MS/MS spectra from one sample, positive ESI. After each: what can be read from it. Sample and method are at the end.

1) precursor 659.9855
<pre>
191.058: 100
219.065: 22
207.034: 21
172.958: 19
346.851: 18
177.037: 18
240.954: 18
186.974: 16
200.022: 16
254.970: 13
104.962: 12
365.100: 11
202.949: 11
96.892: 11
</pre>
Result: Likely inorganic or metal-containing ion. Confidence 0.65. Retention 0.2 min.

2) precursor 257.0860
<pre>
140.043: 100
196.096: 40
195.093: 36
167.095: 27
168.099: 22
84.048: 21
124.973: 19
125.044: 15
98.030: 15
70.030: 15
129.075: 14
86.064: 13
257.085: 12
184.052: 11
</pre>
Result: Mass differences fit C5H8O4 to 125.044. Retention 0.3 min.

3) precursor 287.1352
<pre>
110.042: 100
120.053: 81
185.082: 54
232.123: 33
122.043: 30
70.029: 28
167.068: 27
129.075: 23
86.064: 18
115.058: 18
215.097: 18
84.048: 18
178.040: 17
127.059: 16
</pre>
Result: Not annotated. Retention 0.6 min.

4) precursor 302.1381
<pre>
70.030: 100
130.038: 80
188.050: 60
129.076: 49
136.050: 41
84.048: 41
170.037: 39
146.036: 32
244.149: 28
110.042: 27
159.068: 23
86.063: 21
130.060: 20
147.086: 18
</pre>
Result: Fragments with one fitting formula: 136.050 C6H6N3O+. Retention 1.9 min.

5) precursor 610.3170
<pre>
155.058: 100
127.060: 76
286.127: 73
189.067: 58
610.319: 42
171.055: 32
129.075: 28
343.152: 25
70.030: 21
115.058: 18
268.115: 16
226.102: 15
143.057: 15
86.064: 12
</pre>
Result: Not annotated. Retention 2.3 min.

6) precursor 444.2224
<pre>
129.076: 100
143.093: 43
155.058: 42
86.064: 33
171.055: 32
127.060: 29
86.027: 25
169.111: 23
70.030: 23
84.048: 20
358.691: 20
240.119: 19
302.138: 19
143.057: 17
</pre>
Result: Fragments with one fitting formula: 143.093 C5H11N4O+. Retention 2.5 min.

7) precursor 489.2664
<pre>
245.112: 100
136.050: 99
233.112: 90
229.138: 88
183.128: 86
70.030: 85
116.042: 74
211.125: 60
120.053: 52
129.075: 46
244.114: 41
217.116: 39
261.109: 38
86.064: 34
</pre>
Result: Fragments with one fitting formula: 136.050 C6H6N3O+. Retention 2.8 min.

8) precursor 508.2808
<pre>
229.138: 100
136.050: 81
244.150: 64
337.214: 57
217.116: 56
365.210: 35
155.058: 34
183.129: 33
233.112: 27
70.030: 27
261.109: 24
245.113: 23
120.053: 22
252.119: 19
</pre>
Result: Fragments with one fitting formula: 136.050 C6H6N3O+. Retention 3.0 min.

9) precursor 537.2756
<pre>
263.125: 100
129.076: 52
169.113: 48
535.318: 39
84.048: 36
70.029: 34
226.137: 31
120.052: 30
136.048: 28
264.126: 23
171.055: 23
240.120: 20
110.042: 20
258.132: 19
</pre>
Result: Fragments with one fitting formula: 70.029 C3H4NO+. Retention 4.0 min.

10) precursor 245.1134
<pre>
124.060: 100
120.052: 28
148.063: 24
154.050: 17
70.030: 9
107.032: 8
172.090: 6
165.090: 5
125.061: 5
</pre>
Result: Mass differences fit C3H9NO2 to 154.050. Fragments with one fitting formula: 154.050 C7H8NO3+. Retention 6.0 min.

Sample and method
Species: Staphylococcus sp.
Mass spectrometer: impact HD
Material: culture extract of skin isolate
Extract: SPE HLB, 100% MeOH elution
Setting: human skin isolate
Medium: TSB
Data set: Human Skin Microbiome Isolates
Tags: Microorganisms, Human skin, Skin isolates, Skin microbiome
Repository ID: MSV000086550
